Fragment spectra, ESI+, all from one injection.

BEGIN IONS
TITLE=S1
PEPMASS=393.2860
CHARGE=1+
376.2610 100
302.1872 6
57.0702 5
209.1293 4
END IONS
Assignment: Tentatively CC(C)(C)C(=O)Nc1cc(NC(=O)C(C)(C)C)cc(NC(=O)C(C)(C)C)c1 (C21H33N3O3, [M+NH4]+). RT 2.2 min. Energy setting: 35.
Peak assignments: 57.0702: C4H9+ | 209.1293: C11H17N2O2+ | 376.2610: C21H34N3O3+ (NH3 lost)
Ranked candidates for C21H33N3O3 [M+NH4]+: 0.65 CC(C)(C)C(=O)Nc1cc(NC(=O)C(C)(C)C)cc(NC(=O)C(C)(C)C)c1 | 0.05 N-[3,5-bis(2-methylbutanoylamino)phenyl]-2-methylbutanamide, CCC(C)C(=O)Nc1cc(NC(=O)C(C)CC)cc(NC(=O)C(C)CC)c1 | 0.30 not listed

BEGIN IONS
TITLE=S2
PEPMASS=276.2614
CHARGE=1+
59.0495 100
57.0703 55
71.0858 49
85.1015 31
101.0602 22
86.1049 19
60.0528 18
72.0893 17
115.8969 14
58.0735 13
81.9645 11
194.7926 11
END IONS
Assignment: Ion C16H35O3+, likely [M+H]+ of C16H34O3; structure open. What was isolated is the M+1 isotope of that ion. RT 2.2 min. Energy setting: 35.

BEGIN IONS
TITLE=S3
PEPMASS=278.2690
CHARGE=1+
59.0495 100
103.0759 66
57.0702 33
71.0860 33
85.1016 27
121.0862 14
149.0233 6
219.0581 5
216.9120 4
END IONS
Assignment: Tentatively 1-[2-(2-methoxyethoxy)ethoxy]decane, CCCCCCCCCCOCCOCCOC or a related isomer (C15H32O3, [M+NH4]+). RT 2.2 min. Energy setting: 35.
Peak assignments: 57.0702: C4H9+ | 59.0495: C3H7O+ | 71.0860: C5H11+ | 85.1016: C6H13+ | 103.0759: C5H11O2+ | 121.0862: C5H13O3+
Ranked candidates for C15H32O3 [M+NH4]+: 0.52 1-[2-(2-methoxyethoxy)ethoxy]decane, CCCCCCCCCCOCCOCCOC | 0.04 2-(1-decoxypropan-2-yloxy)ethanol, CCCCCCCCCCOCC(C)OCCO | 0.44 not listed

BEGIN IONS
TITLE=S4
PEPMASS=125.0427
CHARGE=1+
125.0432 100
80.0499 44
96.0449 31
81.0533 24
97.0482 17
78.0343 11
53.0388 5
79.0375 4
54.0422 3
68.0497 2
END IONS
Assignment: Likely nicotinic acid, O=C(O)c1cccnc1 (C6H5NO2, [M+H]+). What was isolated is the M+1 isotope of that ion. RT 2.2 min. Energy setting: 35.

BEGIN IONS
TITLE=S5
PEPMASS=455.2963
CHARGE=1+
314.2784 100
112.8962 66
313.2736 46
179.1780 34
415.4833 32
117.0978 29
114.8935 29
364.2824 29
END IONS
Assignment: Best ion formula, uncertain: C21H45NO7P+. What was isolated is the M+1 isotope of that ion. RT 2.3 min. Energy setting: 35.

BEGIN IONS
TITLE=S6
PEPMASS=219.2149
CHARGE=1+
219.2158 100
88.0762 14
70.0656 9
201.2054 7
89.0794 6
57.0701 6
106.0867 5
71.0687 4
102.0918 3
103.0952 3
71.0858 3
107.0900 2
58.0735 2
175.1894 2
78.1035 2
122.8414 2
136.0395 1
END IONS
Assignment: Tentatively 2-[2-hydroxyethyl(octyl)amino]ethanol, CCCCCCCCN(CCO)CCO (C12H27NO2, [M+H]+). What was isolated is the M+1 isotope of that ion. RT 2.3 min. Energy setting: 35.

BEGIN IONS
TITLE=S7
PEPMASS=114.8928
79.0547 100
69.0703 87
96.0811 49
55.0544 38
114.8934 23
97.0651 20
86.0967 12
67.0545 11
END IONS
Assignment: No annotation. RT 2.3 min. Energy setting: 35.

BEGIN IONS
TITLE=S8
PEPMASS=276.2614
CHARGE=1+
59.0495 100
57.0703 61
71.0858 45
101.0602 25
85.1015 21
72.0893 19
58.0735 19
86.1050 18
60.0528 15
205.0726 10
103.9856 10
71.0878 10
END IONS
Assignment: Ion C16H35O3+, likely [M+H]+ of C16H34O3; structure open. What was isolated is the M+1 isotope of that ion. RT 2.3 min. Energy setting: 35.

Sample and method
Species: Vibrio cholerae
Acquired on: Thermo Fusion Orbitrap
Sample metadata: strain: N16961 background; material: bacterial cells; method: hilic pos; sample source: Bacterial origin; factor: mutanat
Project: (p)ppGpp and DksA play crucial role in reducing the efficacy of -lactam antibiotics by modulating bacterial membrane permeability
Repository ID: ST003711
